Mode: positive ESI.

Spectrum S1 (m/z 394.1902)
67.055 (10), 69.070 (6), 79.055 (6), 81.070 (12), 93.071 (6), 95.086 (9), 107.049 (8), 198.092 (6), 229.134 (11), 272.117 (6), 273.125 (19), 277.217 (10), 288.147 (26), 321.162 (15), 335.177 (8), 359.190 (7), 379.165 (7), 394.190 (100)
Fragments with one fitting formula: 107.049 C7H7O+, 95.086 C7H11+, 93.071 C7H9+, 81.070 C6H9+, 79.055 C6H7+, 69.070 C5H9+, 67.055 C5H7+. Retention 374 s.

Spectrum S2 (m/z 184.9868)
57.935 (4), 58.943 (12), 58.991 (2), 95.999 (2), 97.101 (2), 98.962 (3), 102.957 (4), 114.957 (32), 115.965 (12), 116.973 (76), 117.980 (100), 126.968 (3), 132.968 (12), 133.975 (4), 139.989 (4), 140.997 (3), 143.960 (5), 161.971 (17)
Reads as inorganic or metal-containing ion. Estimated probability 0.80. Retention 374 s.

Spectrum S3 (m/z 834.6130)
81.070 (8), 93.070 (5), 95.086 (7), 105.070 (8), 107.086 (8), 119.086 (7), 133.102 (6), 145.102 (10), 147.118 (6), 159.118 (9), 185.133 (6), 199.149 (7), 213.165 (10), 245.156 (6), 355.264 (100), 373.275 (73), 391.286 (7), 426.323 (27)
[2M+NH4]+ of C24H40O5; best candidate, uncertain: cholic acid, CC(CCC(=O)O)C1CCC2C3C(O)CC4CC(O)CCC4(C)C3CC(O)C12C. Class: Steroids and steroid derivatives. This ion alone may not settle the call. Estimated probability 0.53. Retention 375 s.
Assigned peaks: 81.070 = C6H9+ | 93.070 = C7H9+ | 95.086 = C7H11+ | 105.070 = C8H9+ | 107.086 = C8H11+ | 119.086 = C9H11+ | 133.102 = C10H13+ | 145.102 = C11H13+ | 147.118 = C11H15+ | 159.118 = C12H15+ | 185.133 = C14H17+ | 199.149 = C15H19+ | 213.165 = C16H21+ | 245.156 = C16H21O2+ | 355.264 = C24H35O2+ | 373.275 = C24H37O3+ | 391.286 = C24H39O4+ | 426.323 = C24H44NO5+

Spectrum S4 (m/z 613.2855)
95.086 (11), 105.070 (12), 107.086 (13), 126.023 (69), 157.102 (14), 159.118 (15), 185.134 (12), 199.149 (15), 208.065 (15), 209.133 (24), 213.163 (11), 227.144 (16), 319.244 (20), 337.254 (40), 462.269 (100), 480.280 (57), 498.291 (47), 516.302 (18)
[M+NH4]+ of C26H45NO10S2; a weak lead is 3-Sulfocholyltaurine, CC(CCC(=O)NCCS(=O)(=O)O)C1CCC2C3C(O)CC4CC(OS(=O)(=O)O)CCC4(C)C3CC(O)C12C or something close to it. Class: Steroids and steroid derivatives. Estimated probability 0.52. Retention 376 s.
Assigned peaks: 95.086 = C7H11+ | 105.070 = C8H9+ | 107.086 = C8H11+ | 126.023 = C2H8NO3S+ | 157.102 = C12H13+ | 159.118 = C12H15+ | 185.134 = C14H17+ | 199.149 = C15H19+ | 208.065 = C7H14NO4S+ | 227.144 = C16H19O+ | 516.302 = C26H46NO7S+ (H3NO3S lost)
Structure candidates for C26H45NO10S2 [M+NH4]+, most likely first: 3-Sulfocholyltaurine, CC(CCC(=O)NCCS(=O)(=O)O)C1CCC2C3C(O)CC4CC(OS(=O)(=O)O)CCC4(C)C3CC(O)C12C: 0.26 | CC(CCC(=O)NCCS(=O)(=O)O)C1CCC2C3C(OS(=O)(=O)O)CC4CC(O)CCC4(C)C3CC(O)C12C: 0.16 | none of these: 0.58

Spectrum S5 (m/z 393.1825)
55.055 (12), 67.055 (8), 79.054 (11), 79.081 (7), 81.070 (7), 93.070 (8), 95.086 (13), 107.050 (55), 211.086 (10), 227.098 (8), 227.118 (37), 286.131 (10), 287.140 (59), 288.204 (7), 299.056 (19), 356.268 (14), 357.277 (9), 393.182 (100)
Best ion formula, uncertain: C23H25N2O4+. A better scan would help confirm this. Estimated probability 0.74. Retention 376 s.
Assigned peaks: 55.055 = C4H7+ | 67.055 = C5H7+ | 79.054 = C6H7+ | 81.070 = C6H9+ | 93.070 = C7H9+ | 95.086 = C7H11+ | 107.050 = C7H7O+ | 211.086 = C13H11N2O+ (C10H14O3 lost) | 227.118 = C14H15N2O+ (C9H10O3 lost) | 287.140 = C16H19N2O3+ (C7H6O lost) | 393.182 = C23H25N2O4+ (precursor)

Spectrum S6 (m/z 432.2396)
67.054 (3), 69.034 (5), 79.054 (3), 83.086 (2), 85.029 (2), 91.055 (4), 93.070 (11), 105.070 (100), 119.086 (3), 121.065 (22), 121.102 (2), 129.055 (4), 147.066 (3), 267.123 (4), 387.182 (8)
Best ion formula, uncertain: C24H34NO6+. Estimated probability 0.85. Retention 377 s.
Assigned peaks: 69.034 = C4H5O+ | 93.070 = C7H9+ | 105.070 = C8H9+ | 121.065 = C8H9O+ | 129.055 = C6H9O3+ | 387.182 = C22H27O6+ (C2H7N lost)

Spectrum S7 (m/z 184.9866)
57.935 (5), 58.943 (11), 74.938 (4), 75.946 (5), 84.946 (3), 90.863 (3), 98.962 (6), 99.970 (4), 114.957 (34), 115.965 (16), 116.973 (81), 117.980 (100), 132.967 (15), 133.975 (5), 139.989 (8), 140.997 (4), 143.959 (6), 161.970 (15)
Reads as inorganic or metal-containing ion. Estimated probability 0.80. Retention 378 s.

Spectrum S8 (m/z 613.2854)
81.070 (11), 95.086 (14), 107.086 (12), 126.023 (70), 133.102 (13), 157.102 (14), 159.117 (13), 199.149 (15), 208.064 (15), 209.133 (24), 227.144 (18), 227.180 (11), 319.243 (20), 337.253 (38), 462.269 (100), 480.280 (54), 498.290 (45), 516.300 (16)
[M+NH4]+ of C26H45NO10S2; a weak lead is 3-Sulfocholyltaurine, CC(CCC(=O)NCCS(=O)(=O)O)C1CCC2C3C(O)CC4CC(OS(=O)(=O)O)CCC4(C)C3CC(O)C12C or something close to it. Class: Steroids and steroid derivatives. Estimated probability 0.52. Retention 379 s.
Assigned peaks: 81.070 = C6H9+ | 95.086 = C7H11+ | 107.086 = C8H11+ | 126.023 = C2H8NO3S+ | 133.102 = C10H13+ | 157.102 = C12H13+ | 159.117 = C12H15+ | 199.149 = C15H19+ | 208.064 = C7H14NO4S+ | 227.144 = C16H19O+ | 227.180 = C17H23+ | 516.300 = C26H46NO7S+ (H3NO3S lost)
Structure candidates for C26H45NO10S2 [M+NH4]+, most likely first: 3-Sulfocholyltaurine, CC(CCC(=O)NCCS(=O)(=O)O)C1CCC2C3C(O)CC4CC(OS(=O)(=O)O)CCC4(C)C3CC(O)C12C: 0.26 | CC(CCC(=O)NCCS(=O)(=O)O)C1CCC2C3C(OS(=O)(=O)O)CC4CC(O)CCC4(C)C3CC(O)C12C: 0.16 | none of these: 0.58

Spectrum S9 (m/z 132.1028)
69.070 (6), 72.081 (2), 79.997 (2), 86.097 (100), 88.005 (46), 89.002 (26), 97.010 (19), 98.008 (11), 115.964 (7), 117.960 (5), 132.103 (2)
Likely formula C6H13NO2 ([M+H]+, ion C6H14NO2+). Some main peaks are unassigned, so the spectrum may be mixed. Retention 380 s.

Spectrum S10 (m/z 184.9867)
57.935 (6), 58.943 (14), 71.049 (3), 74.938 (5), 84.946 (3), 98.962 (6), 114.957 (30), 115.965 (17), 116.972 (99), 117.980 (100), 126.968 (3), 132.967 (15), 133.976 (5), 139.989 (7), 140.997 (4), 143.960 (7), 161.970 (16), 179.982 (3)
Reads as inorganic or metal-containing ion. Estimated probability 0.80. Retention 381 s.

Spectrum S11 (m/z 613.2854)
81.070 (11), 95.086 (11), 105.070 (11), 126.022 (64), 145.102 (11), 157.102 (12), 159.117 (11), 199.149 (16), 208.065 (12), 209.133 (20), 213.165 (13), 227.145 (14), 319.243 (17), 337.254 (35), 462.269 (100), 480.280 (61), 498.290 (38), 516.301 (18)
[M+NH4]+ of C26H45NO10S2; a weak lead is 3-Sulfocholyltaurine, CC(CCC(=O)NCCS(=O)(=O)O)C1CCC2C3C(O)CC4CC(OS(=O)(=O)O)CCC4(C)C3CC(O)C12C or something close to it. Class: Steroids and steroid derivatives. Estimated probability 0.52. Retention 383 s.
Assigned peaks: 81.070 = C6H9+ | 95.086 = C7H11+ | 105.070 = C8H9+ | 126.022 = C2H8NO3S+ | 145.102 = C11H13+ | 157.102 = C12H13+ | 159.117 = C12H15+ | 199.149 = C15H19+ | 208.065 = C7H14NO4S+ | 213.165 = C16H21+ | 227.145 = C16H19O+ | 516.301 = C26H46NO7S+ (H3NO3S lost)
Structure candidates for C26H45NO10S2 [M+NH4]+, most likely first: 3-Sulfocholyltaurine, CC(CCC(=O)NCCS(=O)(=O)O)C1CCC2C3C(O)CC4CC(OS(=O)(=O)O)CCC4(C)C3CC(O)C12C: 0.26 | CC(CCC(=O)NCCS(=O)(=O)O)C1CCC2C3C(OS(=O)(=O)O)CC4CC(O)CCC4(C)C3CC(O)C12C: 0.16 | none of these: 0.58

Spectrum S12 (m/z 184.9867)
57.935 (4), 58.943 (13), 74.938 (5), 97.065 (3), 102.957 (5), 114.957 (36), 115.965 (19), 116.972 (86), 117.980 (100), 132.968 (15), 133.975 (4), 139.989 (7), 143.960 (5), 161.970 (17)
Reads as inorganic or metal-containing ion. Estimated probability 0.80. Retention 385 s.

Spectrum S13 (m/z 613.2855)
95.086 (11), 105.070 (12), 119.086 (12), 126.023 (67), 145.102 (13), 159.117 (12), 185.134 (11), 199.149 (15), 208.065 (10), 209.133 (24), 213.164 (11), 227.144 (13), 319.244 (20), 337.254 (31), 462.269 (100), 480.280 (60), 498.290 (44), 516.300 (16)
Ion formula C26H49N2O10S2+; adduct and structure open. Class: Steroids and steroid derivatives. Estimated probability 0.97. Retention 387 s.
Assigned peaks: 95.086 = C7H11+ | 105.070 = C8H9+ | 119.086 = C9H11+ | 126.023 = C2H8NO3S+ | 145.102 = C11H13+ | 159.117 = C12H15+ | 185.134 = C14H17+ | 199.149 = C15H19+ | 208.065 = C7H14NO4S+ | 213.164 = C16H21+ | 227.144 = C16H19O+ | 516.300 = C26H46NO7S+ (H3NO3S lost)

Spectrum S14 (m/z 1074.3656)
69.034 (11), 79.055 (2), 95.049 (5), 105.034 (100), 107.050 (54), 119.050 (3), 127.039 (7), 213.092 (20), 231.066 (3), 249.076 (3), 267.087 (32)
Fragments with one fitting formula: 127.039 C6H7O3+, 107.050 C7H7O+, 69.034 C4H5O+. Retention 387 s.

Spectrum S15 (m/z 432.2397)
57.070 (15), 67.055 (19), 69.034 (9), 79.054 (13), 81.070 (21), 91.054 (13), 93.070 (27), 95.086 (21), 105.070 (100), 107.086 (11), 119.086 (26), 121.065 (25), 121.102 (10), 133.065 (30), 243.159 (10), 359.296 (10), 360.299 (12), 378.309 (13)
Best ion formula, uncertain: C24H34NO6+. Estimated probability 0.54. Retention 388 s.
Assigned peaks: 57.070 = C4H9+ | 67.055 = C5H7+ | 69.034 = C4H5O+ | 79.054 = C6H7+ | 81.070 = C6H9+ | 91.054 = C7H7+ | 93.070 = C7H9+ | 95.086 = C7H11+ | 105.070 = C8H9+ | 107.086 = C8H11+ | 119.086 = C9H11+ | 121.065 = C8H9O+ | 121.102 = C9H13+ | 133.065 = C9H9O+ | 243.159 = C13H23O4+ (C11H11NO2 lost)

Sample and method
Organism or sample type: Mus musculus
MS platform: Q Exactive
Study design: Liver and fecal samples were collected from mice fed a low-protein diet or a balanced control diet across the lifespan. The study examines how protein undernutrition changes the fecal and liver metabolome.
Title: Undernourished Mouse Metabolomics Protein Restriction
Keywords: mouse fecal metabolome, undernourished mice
